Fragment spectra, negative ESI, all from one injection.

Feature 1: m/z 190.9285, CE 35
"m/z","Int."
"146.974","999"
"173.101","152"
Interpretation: Likely inorganic or metal-containing ion. Confidence 0.65. Elutes at 43.2 min.

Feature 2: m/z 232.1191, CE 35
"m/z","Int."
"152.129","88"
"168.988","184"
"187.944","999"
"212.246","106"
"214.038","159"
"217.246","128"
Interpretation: Ion formula probably C10H18NO5-. Some main peaks are unassigned, so the spectrum may be mixed. Elutes at 43.3 min.

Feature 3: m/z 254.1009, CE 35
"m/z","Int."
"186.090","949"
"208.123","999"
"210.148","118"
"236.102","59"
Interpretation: Ion formula probably C10H17NNaO5-. Another ion of the same compound would help confirm this. Some main peaks are unassigned, so the spectrum may be mixed. Elutes at 43.3 min.

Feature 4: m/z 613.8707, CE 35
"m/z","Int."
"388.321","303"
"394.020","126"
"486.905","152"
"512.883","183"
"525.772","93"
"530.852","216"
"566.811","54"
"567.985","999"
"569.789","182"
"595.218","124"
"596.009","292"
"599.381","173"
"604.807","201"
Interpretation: Likely inorganic or metal-containing ion. Confidence 0.65. Elutes at 45.6 min.

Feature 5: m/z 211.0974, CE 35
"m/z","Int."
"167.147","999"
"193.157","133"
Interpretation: Ion formula probably C11H15O4-. Some main peaks are unassigned, so the spectrum may be mixed. Elutes at 46.6 min.

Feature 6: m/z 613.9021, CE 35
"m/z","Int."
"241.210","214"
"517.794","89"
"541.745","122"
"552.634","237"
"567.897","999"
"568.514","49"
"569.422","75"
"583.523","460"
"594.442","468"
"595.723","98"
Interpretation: Likely inorganic or metal-containing ion. Confidence 0.65. The spectrum may be mixed. Elutes at 46.9 min.

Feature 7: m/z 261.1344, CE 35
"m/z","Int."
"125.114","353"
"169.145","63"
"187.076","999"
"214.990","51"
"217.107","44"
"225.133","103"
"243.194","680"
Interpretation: Ion formula probably C12H21O6-. This scan alone may not settle the call. Elutes at 47.3 min.

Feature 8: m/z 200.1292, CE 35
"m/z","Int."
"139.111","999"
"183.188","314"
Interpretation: Ion formula probably C10H18NO3-. Some main peaks are unassigned, so the spectrum may be mixed. Elutes at 48.2 min.

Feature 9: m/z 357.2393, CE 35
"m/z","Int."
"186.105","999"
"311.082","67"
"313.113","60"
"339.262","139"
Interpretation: Formula candidates: C18H33N2O5- (score 0.31, explains 41%). Elutes at 49.6 min.

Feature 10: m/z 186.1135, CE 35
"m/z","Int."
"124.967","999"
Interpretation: Ion formula probably C9H16NO3-. Some main peaks are unassigned, so the spectrum may be mixed. Elutes at 49.6 min.

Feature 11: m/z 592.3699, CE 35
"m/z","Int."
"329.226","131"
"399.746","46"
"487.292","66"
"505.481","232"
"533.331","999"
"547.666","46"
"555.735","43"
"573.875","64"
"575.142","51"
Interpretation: Formula candidates: C29H54NO11- (score 0.11, explains 34%). Elutes at 50.4 min.

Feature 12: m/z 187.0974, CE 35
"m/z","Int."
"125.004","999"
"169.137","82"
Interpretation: The ion is C9H15O4-. Some main peaks are unassigned, so the spectrum may be mixed. The spectrum may be mixed. Elutes at 50.9 min.

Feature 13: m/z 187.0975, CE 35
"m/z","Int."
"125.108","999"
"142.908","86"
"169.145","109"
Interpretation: Ion formula probably C9H15O4-. Some main peaks are unassigned, so the spectrum may be mixed. Elutes at 51.3 min.

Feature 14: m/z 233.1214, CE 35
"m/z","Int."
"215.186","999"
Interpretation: The ion is C11H21O3S-. This scan alone may not settle the call. Some main peaks are unassigned, so the spectrum may be mixed. Elutes at 51.8 min.

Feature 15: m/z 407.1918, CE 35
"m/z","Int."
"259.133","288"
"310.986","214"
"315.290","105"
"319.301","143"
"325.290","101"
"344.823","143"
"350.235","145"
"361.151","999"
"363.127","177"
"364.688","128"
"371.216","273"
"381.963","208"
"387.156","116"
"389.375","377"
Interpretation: Losses from the precursor: HCl to 371.216, C2H6O to 361.151. Elutes at 52.2 min.

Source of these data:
Instrument: LTQ-FT (Thermo Fisher Scientific)
Run details: a blank or control run
Project: LC-MS analysis of parsley
Repository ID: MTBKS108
